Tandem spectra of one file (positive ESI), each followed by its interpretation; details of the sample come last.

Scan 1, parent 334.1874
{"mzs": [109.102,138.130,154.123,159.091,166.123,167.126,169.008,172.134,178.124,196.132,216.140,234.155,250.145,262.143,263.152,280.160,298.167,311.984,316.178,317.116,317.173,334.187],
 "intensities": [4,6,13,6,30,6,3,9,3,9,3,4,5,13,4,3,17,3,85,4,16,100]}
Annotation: Precursor loses H2O to 316.178, 2 H2O to 298.167, C6H10O5 to 172.134, C6H12O6 to 154.123. Likely formula C15H27NO7 ([M+H]+, ion C15H28NO7+). Estimated probability 0.89. Observed at 1.6 min.

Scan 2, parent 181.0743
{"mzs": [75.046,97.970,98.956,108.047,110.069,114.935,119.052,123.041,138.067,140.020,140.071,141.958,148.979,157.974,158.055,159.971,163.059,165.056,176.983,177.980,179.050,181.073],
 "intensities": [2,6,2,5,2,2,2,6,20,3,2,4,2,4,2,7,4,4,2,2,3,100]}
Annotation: Reads as inorganic or metal-containing ion. This scan alone may not settle the call. Estimated probability 0.73. Observed at 1.4 min.

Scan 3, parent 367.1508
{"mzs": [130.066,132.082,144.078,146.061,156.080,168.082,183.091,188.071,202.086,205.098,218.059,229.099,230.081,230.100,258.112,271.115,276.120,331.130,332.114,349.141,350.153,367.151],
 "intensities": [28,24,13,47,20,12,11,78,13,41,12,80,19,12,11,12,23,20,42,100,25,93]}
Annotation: Precursor loses H2O to 349.141, H2O + NH3 to 332.114, 2 H2O to 331.130, C6H10O5 to 205.098. [M+H]+ of C17H22N2O7; probably 1-beta-D-Glucopyranosyl-L-tryptophan, NC(Cc1cn(C2OC(CO)C(O)C(O)C2O)c2ccccc12)C(=O)O or a near isomer. Estimated probability 0.72. Observed at 1.5 min.
Ranked candidates for C17H22N2O7 [M+H]+: 1-beta-D-Glucopyranosyl-L-tryptophan, NC(Cc1cn(C2OC(CO)C(O)C(O)C2O)c2ccccc12)C(=O)O: 0.18; Tryptophan 2-C-mannoside, NC(Cc1c(C2OC(CO)C(O)C(O)C2O)[nH]c2ccccc12)C(=O)O: 0.11; other: 0.71

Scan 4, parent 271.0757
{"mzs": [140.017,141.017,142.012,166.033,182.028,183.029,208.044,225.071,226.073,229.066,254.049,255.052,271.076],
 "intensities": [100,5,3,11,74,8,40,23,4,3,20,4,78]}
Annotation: Precursor loses NH3 to 254.049, CH2O2 to 225.071. [M+H]+ of C11H14N2O4S, probably 3-(Cystein-S-yl)paracetamol, CC(=O)Nc1ccc(O)c(SCC(N)C(=O)O)c1. Estimated probability 0.76. Observed at 1.4 min.
Ranked candidates for C11H14N2O4S [M+H]+: 3-(Cystein-S-yl)paracetamol, CC(=O)Nc1ccc(O)c(SCC(N)C(=O)O)c1: 0.76; other: 0.24

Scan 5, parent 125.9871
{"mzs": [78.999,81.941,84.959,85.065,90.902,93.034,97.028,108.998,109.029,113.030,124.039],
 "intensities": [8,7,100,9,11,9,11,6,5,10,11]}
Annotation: Reads as inorganic or metal-containing ion. This scan alone may not settle the call. Estimated probability 0.64. Observed at 1.3 min.

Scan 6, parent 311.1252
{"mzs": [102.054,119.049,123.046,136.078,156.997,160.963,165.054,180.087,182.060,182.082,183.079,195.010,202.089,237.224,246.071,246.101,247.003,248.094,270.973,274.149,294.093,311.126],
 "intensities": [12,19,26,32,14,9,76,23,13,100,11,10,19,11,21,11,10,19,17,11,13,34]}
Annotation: Precursor loses C5H7NO3 to 182.082. [M+H]+ of C14H18N2O6; probably Glutamyltyrosine, NC(CCC(=O)NC(Cc1ccc(O)cc1)C(=O)O)C(=O)O or a near isomer. Observed at 1.4 min.

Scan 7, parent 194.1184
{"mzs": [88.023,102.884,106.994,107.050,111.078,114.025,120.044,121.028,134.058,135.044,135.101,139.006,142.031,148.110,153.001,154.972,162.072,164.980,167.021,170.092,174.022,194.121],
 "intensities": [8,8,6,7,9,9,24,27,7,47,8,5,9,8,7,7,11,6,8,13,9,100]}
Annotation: Precursor loses C3H9N to 135.044. By mass alone: 107.050 C7H7O+. Observed at 1.4 min.

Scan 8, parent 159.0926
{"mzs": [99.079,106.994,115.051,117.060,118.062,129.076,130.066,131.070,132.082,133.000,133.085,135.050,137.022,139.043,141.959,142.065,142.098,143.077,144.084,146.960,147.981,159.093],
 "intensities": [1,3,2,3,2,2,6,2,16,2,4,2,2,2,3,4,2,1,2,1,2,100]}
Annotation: Precursor loses NH3 to 142.065, HCN to 132.082. Likely formula C10H10N2 ([M+H]+, ion C10H11N2+). Observed at 1.5 min.

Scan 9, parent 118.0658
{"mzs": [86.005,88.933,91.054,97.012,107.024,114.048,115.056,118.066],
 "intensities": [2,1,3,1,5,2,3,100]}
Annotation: Precursor loses HCN to 91.054. Composition C8H8N+; not identified further. This scan alone may not settle the call. Observed at 1.5 min.

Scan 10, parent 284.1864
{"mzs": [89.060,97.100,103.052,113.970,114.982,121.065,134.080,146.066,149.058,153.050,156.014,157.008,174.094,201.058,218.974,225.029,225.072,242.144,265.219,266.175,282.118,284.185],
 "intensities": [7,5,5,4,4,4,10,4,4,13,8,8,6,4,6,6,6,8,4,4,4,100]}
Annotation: Tentative composition C15H26NO4+. Observed at 1.7 min.

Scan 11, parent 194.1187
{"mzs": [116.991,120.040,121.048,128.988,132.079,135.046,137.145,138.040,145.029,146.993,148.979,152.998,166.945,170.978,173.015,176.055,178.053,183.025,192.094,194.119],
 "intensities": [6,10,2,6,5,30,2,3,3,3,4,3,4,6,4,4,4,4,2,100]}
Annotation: Precursor loses C3H9N to 135.046. Composition C11H16NO2+; not identified further. This scan alone may not settle the call. Observed at 1.3 min.

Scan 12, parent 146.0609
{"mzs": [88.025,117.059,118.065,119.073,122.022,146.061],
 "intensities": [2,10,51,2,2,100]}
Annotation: Composition C9H8NO+; not identified further. This scan alone may not settle the call. Estimated probability 0.97. Observed at 1.5 min.

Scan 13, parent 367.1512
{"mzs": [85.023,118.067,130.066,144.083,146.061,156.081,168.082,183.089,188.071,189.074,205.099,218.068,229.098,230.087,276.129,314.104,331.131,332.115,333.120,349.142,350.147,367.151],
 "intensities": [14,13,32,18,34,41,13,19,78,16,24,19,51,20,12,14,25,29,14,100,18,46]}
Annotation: Precursor loses H2O to 349.142, H2O + NH3 to 332.115, 2 H2O to 331.131, C6H10O5 to 205.099. [M+H]+ of C17H22N2O7; probably 1-beta-D-Glucopyranosyl-L-tryptophan, NC(Cc1cn(C2OC(CO)C(O)C(O)C2O)c2ccccc12)C(=O)O or a near isomer. Estimated probability 0.81. Observed at 1.5 min.
Ranked candidates for C17H22N2O7 [M+H]+: Tryptophan 2-C-mannoside, NC(Cc1c(C2OC(CO)C(O)C(O)C2O)[nH]c2ccccc12)C(=O)O: 0.30; 1-beta-D-Glucopyranosyl-L-tryptophan, NC(Cc1cn(C2OC(CO)C(O)C(O)C2O)c2ccccc12)C(=O)O: 0.22; O=C(O)C1Cc2c([nH]c3ccccc23)C(C(O)C(O)C(O)C(O)CO)N1: 0.03; other: 0.45

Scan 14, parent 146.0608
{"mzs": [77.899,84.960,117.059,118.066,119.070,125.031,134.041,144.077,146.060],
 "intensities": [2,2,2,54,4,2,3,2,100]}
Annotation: Precursor loses CO to 118.066. Composition C9H8NO+; not identified further. This scan alone may not settle the call. Estimated probability 0.97. Observed at 1.5 min.

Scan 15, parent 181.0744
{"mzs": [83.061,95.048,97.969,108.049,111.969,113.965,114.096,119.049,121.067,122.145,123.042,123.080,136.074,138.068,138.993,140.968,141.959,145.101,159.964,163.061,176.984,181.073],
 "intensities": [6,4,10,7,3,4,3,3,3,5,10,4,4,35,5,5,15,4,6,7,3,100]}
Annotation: Tentative composition C10H10N2Na+. This ion alone may not settle the call. Observed at 1.4 min.

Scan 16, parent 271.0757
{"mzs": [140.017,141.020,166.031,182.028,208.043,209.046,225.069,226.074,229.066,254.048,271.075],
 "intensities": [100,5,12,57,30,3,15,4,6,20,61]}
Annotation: Precursor loses CH2O2 to 225.069. [M+H]+ of C11H14N2O4S, probably 3-(Cystein-S-yl)paracetamol, CC(=O)Nc1ccc(O)c(SCC(N)C(=O)O)c1. Likely class: Carboxylic acids and derivatives. Estimated probability 0.75. Observed at 1.3 min.
Ranked candidates for C11H14N2O4S [M+H]+: 3-(Cystein-S-yl)paracetamol, CC(=O)Nc1ccc(O)c(SCC(N)C(=O)O)c1: 0.75; other: 0.25

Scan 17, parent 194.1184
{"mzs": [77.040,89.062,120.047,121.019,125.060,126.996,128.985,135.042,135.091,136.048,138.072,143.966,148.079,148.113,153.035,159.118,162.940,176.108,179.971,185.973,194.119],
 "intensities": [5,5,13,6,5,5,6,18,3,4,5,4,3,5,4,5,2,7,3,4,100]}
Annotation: Precursor loses H2O to 176.108, CH2O2 to 148.113. Likely formula C11H15NO2 ([M+H]+, ion C11H16NO2+). Observed at 1.4 min.

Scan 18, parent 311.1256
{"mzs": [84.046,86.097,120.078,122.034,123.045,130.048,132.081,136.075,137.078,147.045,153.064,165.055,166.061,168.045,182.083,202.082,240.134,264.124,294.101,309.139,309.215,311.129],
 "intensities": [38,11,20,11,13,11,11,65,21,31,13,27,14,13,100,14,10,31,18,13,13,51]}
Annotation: Precursor loses C5H7NO3 to 182.083. By mass alone: 132.081 C9H10N+, 123.045 C7H7O2+, 86.097 C5H12N+. Observed at 1.4 min.

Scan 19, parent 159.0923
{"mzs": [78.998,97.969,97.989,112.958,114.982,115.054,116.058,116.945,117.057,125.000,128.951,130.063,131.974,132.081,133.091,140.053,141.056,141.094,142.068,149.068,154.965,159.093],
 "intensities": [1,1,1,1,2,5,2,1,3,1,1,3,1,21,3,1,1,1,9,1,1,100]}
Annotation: Precursor loses HCN to 132.081. Likely formula C10H10N2 ([M+H]+, ion C10H11N2+). Estimated probability 0.90. Observed at 1.5 min.
Ranked candidates for C10H10N2 [M+H]+: 1,5-Naphthalenediamine, Nc1cccc2c(N)cccc12: 0.26; 1,8-Diaminonaphthalene, Nc1cccc2cccc(N)c12: 0.08; naphthalene-2,6-diamine, Nc1ccc2cc(N)ccc2c1: 0.06; other: 0.60

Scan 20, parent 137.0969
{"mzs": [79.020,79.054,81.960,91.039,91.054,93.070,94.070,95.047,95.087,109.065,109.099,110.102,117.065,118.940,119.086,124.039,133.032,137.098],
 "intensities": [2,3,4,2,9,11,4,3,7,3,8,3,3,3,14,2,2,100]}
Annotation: Precursor loses H2O to 119.086, C2H4 to 109.065, C2H2O to 95.087, C2H6O to 91.054. Composition C9H13O+; not identified further. This scan alone may not settle the call. Observed at 1.6 min.

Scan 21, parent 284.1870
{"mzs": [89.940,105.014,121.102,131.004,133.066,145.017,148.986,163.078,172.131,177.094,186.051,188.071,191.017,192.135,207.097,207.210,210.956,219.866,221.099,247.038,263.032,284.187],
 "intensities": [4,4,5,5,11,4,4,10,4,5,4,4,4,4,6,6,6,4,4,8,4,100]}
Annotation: Tentative composition C15H26NO4+. Observed at 1.7 min.

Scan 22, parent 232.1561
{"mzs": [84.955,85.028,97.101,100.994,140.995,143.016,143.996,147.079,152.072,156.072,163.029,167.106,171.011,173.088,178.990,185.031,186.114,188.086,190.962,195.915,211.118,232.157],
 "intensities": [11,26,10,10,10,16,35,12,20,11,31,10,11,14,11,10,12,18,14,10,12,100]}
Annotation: Precursor loses C2H6O to 186.114. Composition C11H22NO4+; not identified further. This scan alone may not settle the call. Some main peaks are unassigned, so the spectrum may be mixed. Observed at 1.4 min.

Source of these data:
Source: Homo sapiens
Mass spectrometer: maXis 4G
Preparation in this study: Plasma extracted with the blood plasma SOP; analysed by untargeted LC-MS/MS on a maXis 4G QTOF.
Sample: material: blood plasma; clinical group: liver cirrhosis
Title: Nobel twin study blood plasma
